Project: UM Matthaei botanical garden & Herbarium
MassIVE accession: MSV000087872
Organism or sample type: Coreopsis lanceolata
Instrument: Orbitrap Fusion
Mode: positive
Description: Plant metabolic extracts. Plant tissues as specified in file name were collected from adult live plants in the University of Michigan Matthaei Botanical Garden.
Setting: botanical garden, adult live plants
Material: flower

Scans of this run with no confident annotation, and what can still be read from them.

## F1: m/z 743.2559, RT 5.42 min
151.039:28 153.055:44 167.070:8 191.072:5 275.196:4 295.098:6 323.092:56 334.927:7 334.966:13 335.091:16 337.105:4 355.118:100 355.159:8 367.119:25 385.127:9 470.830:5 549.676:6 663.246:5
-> Best ion formula, uncertain: C37H43O16+. Estimated probability 0.68.
Assigned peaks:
151.039 C8H7O3+
153.055 C8H9O3+
167.070 C9H11O3+
295.098 C18H15O4+
323.092 C19H15O5+
335.091 C20H15O5+
355.118 C20H19O6+
355.159 C14H27O10+
367.119 C21H19O6+
385.127 C21H21O7+
663.246 C36H39O12+

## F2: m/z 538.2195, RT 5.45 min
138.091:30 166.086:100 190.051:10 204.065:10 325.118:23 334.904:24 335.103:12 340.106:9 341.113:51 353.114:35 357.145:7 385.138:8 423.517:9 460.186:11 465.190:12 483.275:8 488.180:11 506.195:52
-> Likely formula C28H31N3O8 ([M+H]+, ion C28H32N3O8+). Estimated probability 0.80.
Assigned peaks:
138.091 C8H12NO+
166.086 C9H12NO2+
190.051 C10H8NO3+
204.065 C11H10NO3+
325.118 C18H17N2O4+
335.103 C19H15N2O4+
341.113 C18H17N2O5+
353.114 C19H17N2O5+
357.145 C19H21N2O5+
385.138 C20H21N2O6+
460.186 C26H26N3O5+
488.180 C27H26N3O6+
506.195 C27H28N3O7+

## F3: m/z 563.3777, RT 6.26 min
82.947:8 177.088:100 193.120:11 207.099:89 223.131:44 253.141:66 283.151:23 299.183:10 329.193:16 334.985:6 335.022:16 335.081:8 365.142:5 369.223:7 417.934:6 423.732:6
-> Tentative formulas, best first: C27H56NaO10+, score 0.33. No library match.

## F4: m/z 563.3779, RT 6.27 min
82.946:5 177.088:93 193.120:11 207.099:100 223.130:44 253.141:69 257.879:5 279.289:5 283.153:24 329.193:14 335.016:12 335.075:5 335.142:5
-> Tentative formulas, best first: C27H56NaO10+, score 0.34. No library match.

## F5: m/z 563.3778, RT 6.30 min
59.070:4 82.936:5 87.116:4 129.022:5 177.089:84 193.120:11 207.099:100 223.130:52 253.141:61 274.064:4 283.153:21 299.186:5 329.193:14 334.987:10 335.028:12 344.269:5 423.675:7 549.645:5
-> Tentative formulas, best first: C27H56NaO10+, score 0.10. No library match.

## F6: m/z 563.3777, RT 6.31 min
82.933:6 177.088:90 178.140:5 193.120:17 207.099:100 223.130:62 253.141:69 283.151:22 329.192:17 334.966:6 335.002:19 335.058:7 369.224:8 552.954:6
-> Tentative formulas, best first: C27H56NaO10+, score 0.13. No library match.

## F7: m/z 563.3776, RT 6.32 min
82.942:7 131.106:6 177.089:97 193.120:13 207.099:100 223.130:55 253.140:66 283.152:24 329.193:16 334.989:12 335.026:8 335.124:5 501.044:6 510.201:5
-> Tentative formulas, best first: C27H56NaO10+, score 0.39. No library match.

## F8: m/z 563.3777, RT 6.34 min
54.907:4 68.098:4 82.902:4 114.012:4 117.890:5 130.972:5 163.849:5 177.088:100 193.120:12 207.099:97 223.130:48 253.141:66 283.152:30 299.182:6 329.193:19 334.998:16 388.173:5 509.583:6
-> Tentative formulas, best first: C27H56NaO10+, score 0.10. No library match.

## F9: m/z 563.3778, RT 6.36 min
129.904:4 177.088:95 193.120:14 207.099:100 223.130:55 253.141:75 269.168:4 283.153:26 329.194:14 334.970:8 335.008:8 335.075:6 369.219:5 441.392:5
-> Tentative formulas, best first: C27H56NaO10+, score 0.13. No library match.

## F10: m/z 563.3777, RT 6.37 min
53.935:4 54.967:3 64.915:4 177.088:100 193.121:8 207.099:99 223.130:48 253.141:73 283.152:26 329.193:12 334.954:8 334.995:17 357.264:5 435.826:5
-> Tentative formulas, best first: C27H56NaO10+, score 0.34. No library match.

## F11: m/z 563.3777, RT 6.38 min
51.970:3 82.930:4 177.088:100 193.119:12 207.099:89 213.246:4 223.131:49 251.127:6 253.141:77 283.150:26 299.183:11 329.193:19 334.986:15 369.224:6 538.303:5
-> Tentative formulas, best first: C27H56NaO10+, score 0.12. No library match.

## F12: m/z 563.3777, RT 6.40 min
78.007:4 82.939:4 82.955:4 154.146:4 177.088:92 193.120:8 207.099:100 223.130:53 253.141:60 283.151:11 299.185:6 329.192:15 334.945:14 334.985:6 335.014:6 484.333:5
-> Tentative formulas, best first: C27H56NaO10+, score 0.12. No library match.

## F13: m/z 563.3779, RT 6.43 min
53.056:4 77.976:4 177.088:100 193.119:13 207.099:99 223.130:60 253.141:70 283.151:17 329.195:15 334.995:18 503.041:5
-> Tentative formulas, best first: C27H56NaO10+, score 0.26. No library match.

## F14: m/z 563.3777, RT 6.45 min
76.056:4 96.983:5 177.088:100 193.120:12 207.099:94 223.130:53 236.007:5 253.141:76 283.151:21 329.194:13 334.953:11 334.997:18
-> Tentative formulas, best first: C27H56NaO10+, score 0.13. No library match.

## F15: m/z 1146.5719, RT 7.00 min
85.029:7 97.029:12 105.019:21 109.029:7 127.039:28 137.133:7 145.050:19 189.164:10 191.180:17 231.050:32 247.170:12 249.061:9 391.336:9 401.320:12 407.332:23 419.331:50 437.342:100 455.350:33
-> Likely formula C55H84O24 ([M+NH4]+, ion C55H88NO24+). Likely class: Prenol lipids. Estimated probability 0.82.
Assigned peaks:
85.029 C4H5O2+
97.029 C5H5O2+
105.019 C3H5O4+
109.029 C6H5O2+
127.039 C6H7O3+
137.133 C10H17+
145.050 C6H9O4+
189.164 C14H21+
191.180 C14H23+
231.050 C9H11O7+
247.170 C16H23O2+
249.061 C9H13O8+
391.336 C29H43+
401.320 C30H41+
407.332 C29H43O+
419.331 C30H43O+
437.342 C30H45O2+
455.350 C30H47O3+

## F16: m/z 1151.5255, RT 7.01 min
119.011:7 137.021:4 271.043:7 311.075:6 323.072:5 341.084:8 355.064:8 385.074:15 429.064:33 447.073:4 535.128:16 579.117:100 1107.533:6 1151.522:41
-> Best ion formula, uncertain: C55H84NaO24+. Much of the strong signal is not assigned to this ion.

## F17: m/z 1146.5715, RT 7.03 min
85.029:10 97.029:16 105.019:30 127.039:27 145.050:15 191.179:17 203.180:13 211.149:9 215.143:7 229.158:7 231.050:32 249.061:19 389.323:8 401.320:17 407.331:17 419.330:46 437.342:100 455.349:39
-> Likely formula C55H84O24 ([M+NH4]+, ion C55H88NO24+). Likely class: Prenol lipids. Estimated probability 0.80.
Assigned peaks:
85.029 C4H5O2+
97.029 C5H5O2+
105.019 C3H5O4+
127.039 C6H7O3+
145.050 C6H9O4+
191.179 C14H23+
203.180 C15H23+
211.149 C16H19+
215.143 C15H19O+
229.158 C16H21O+
231.050 C9H11O7+
249.061 C9H13O8+
401.320 C30H41+
407.331 C29H43O+
419.330 C30H43O+
437.342 C30H45O2+

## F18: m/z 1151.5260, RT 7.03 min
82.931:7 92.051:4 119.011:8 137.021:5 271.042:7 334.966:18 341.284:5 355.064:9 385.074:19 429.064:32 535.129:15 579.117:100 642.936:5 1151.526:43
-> Best ion formula, uncertain: C55H84NaO24+. Much of the strong signal is not assigned to this ion.

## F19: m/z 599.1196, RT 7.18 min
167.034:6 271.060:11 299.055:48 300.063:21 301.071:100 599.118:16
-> Tentative formulas, best first: C32H23O12+, score 0.49. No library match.

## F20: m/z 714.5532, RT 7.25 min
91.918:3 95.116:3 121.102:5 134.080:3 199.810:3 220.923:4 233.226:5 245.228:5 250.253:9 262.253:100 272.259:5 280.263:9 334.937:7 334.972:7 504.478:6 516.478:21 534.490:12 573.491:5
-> A weak lead: HexCer 34:2;O3, C40H75NO9, [M+H]+. Estimated probability 0.50.
Assigned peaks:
121.102 C9H13+
233.226 C17H29+
245.228 C18H29+
250.253 C17H32N+
262.253 C18H32N+
272.259 C16H34NO2+
280.263 C18H34NO+
504.478 C33H62NO2+
516.478 C34H62NO2+
534.490 C34H64NO3+
573.491 C37H65O4+

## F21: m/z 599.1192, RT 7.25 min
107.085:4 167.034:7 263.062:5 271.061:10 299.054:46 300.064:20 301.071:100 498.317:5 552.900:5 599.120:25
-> Tentative formulas, best first: C32H23O12+, score 0.48; C18H32O20P+, score 0.10. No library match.

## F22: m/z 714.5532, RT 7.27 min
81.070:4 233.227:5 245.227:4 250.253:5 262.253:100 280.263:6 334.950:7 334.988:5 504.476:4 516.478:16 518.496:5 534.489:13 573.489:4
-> A weak lead: HexCer 34:2;O3, C40H75NO9, [M+H]+. Estimated probability 0.61.
Assigned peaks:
233.227 C17H29+
245.227 C18H29+
250.253 C17H32N+
262.253 C18H32N+
280.263 C18H34NO+
516.478 C34H62NO2+
518.496 C34H64NO2+
534.489 C34H64NO3+

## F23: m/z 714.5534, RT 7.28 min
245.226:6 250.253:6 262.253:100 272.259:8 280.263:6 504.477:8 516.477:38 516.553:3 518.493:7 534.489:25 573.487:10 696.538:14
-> A weak lead: HexCer 34:2;O3, C40H75NO9, [M+H]+. Estimated probability 0.62.
Assigned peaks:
245.226 C18H29+
250.253 C17H32N+
262.253 C18H32N+
272.259 C16H34NO2+
280.263 C18H34NO+
504.477 C33H62NO2+
516.477 C34H62NO2+
518.493 C34H64NO2+
534.489 C34H64NO3+
573.487 C37H65O4+

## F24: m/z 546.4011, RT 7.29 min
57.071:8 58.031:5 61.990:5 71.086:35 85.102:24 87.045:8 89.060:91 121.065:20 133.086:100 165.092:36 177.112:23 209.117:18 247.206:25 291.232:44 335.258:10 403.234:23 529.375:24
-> Tentatively CCCCCCCCCc1ccc(OCCOCCOCCOCCOCCOCCOCCO)cc1 or a related isomer (C29H52O8, [M+NH4]+). Likely class: Benzene and substituted derivatives. Estimated probability 0.52.
Chance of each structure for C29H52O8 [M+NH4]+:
CCCCCCCCCc1ccc(OCCOCCOCCOCCOCCOCCOCCO)cc1 0.22
CCCCCCC(C)(C)c1ccc(OCCOCCOCCOCCOCCOCCOCCO)cc1 0.18
none of these 0.60
Assigned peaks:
57.071 C4H9+
71.086 C5H11+
85.102 C6H13+
87.045 C4H7O2+
121.065 C8H9O+
165.092 C10H13O2+
209.117 C12H17O3+
247.206 C17H27O+
291.232 C19H31O2+
403.234 C20H35O8+
529.375 C29H53O8+

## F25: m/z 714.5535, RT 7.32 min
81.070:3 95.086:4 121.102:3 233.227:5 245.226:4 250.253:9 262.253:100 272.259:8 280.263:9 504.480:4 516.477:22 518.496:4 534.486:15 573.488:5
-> A weak lead: HexCer 34:2;O3, C40H75NO9, [M+H]+. Estimated probability 0.62.
Assigned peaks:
233.227 C17H29+
250.253 C17H32N+
262.253 C18H32N+
272.259 C16H34NO2+
280.263 C18H34NO+
516.477 C34H62NO2+
518.496 C34H64NO2+
534.486 C34H64NO3+
573.488 C37H65O4+
